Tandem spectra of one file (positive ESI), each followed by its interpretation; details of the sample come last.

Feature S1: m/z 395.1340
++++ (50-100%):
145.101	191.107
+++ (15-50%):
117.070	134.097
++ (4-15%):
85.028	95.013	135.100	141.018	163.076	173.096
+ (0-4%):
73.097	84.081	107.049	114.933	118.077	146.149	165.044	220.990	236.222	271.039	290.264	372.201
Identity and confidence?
Best ion formula, uncertain: C19H23O9+. Estimated probability 0.76. Energy setting: 50.
Assigned peaks: m/z 85.028 C4H5O2+; m/z 95.013 C5H3O2+; m/z 117.070 C9H9+; m/z 141.018 C6H5O4+; m/z 145.101 C11H13+; m/z 163.076 C10H11O2+; m/z 173.096 C12H13O+; m/z 191.107 C12H15O2+

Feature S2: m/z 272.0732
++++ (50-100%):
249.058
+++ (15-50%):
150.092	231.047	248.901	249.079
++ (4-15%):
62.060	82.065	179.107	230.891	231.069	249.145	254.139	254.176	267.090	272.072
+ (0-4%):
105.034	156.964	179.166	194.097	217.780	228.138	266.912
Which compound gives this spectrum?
Fragments with one fitting formula: 82.065 C5H8N+, 62.060 C2H8NO+. Energy setting: 15.

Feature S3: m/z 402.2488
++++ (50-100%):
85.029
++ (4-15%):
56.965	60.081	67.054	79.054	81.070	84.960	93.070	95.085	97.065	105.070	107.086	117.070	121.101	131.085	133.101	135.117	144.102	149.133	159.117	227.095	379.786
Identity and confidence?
Ion C20H36NO7+, likely [M+H]+ of C20H35NO7; structure open. Likely class: Fatty Acyls. Estimated probability 0.83. Energy setting: 50.
Assigned peaks: m/z 60.081 C3H10N+; m/z 67.054 C5H7+; m/z 79.054 C6H7+; m/z 81.070 C6H9+; m/z 85.029 C4H5O2+; m/z 93.070 C7H9+; m/z 95.085 C7H11+; m/z 97.065 C6H9O+; m/z 105.070 C8H9+; m/z 107.086 C8H11+; m/z 117.070 C9H9+; m/z 121.101 C9H13+; m/z 131.085 C10H11+; m/z 133.101 C10H13+; m/z 135.117 C10H15+; m/z 144.102 C7H14NO2+; m/z 149.133 C11H17+; m/z 159.117 C12H15+

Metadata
Organism listed for the study: Homo sapiens
Project: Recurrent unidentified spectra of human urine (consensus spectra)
